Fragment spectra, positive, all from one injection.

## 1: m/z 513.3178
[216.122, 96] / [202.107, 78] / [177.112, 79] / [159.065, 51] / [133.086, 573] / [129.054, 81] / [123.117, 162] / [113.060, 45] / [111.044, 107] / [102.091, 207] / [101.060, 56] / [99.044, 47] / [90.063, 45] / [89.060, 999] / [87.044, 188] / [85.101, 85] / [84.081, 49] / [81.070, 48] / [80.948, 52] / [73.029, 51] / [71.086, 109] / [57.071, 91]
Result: Small ions: 133.086 C6H13O3+, 129.054 C6H9O3+, 111.044 C6H7O2+, 102.091 C5H12NO+, 101.060 C5H9O2+, 89.060 C4H9O2+, 87.044 C4H7O2+, 85.101 C6H13+, 73.029 C3H5O2+, 71.086 C5H11+. Possible markers: 133.086 (polyethylene glycol unit), 89.060 (polyethylene glycol unit). RT = 67 s

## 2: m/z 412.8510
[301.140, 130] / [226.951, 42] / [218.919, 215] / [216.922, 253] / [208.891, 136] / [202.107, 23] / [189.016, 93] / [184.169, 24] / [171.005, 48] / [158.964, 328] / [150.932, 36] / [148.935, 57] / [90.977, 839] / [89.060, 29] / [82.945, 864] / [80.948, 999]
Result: Reads as inorganic or metal-containing ion. RT = 75 s

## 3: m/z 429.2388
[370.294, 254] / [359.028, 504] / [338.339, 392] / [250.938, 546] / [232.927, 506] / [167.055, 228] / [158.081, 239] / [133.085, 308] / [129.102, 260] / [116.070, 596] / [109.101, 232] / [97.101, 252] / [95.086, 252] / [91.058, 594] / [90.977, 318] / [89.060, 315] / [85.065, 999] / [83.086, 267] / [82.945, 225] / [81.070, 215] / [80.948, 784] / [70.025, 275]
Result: Small ions: 158.081 C7H12NO3+, 133.085 C6H13O3+, 129.102 C6H13N2O+, 116.070 C5H10NO2+, 109.101 C8H13+, 97.101 C7H13+, 95.086 C7H11+, 89.060 C4H9O2+, 85.065 C5H9O+, 83.086 C6H11+, 81.070 C6H9+. Possible markers: 133.085 (polyethylene glycol unit), 89.060 (polyethylene glycol unit). RT = 41 s

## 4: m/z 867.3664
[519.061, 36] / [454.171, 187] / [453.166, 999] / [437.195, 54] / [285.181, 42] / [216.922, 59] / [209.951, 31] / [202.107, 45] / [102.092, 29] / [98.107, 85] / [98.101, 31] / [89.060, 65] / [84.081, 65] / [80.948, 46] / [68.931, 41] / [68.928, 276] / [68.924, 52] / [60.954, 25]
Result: Small ions: 89.060 C4H9O2+, 84.081 C5H10N+. RT = 95 s

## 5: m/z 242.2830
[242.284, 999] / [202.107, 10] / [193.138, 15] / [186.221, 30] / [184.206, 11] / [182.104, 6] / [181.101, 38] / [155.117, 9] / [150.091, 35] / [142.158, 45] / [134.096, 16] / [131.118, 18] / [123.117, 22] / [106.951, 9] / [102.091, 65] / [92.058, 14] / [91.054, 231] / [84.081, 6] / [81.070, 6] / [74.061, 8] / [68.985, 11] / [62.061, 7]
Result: Best ion formula, uncertain: C16H36N+. RT = 77 s

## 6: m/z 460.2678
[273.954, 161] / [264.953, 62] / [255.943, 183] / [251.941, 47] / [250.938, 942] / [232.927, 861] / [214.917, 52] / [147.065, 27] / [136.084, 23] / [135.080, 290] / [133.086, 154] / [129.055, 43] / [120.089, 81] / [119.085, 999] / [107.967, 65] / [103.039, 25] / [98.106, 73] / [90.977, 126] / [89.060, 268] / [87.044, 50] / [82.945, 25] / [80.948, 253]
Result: Small ions: 135.080 C9H11O+, 133.086 C6H13O3+, 119.085 C9H11+, 89.060 C4H9O2+. Possible markers: 133.086 (polyethylene glycol unit), 89.060 (polyethylene glycol unit). RT = 26 s

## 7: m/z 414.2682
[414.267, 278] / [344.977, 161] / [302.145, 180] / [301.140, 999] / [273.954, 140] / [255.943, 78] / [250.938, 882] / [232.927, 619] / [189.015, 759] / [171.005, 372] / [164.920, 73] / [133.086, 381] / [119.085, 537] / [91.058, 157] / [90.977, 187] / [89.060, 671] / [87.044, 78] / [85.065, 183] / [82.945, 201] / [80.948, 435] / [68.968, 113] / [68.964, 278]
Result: Best ion formula, uncertain: C18H40NO9+. Another ion of the same compound would help confirm this. Some main peaks are unassigned, so the spectrum may be mixed. RT = 14 s

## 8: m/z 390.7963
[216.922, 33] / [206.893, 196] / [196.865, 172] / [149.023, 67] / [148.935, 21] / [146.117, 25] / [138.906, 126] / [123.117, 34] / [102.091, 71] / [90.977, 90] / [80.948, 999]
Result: Reads as inorganic or metal-containing ion. RT = 72 s

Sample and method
Instrument: Q Exactive Plus
Study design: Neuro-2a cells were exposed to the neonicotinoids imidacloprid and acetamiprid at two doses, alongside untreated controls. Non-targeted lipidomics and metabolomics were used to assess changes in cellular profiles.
Run details: run type: pooled QC
Study: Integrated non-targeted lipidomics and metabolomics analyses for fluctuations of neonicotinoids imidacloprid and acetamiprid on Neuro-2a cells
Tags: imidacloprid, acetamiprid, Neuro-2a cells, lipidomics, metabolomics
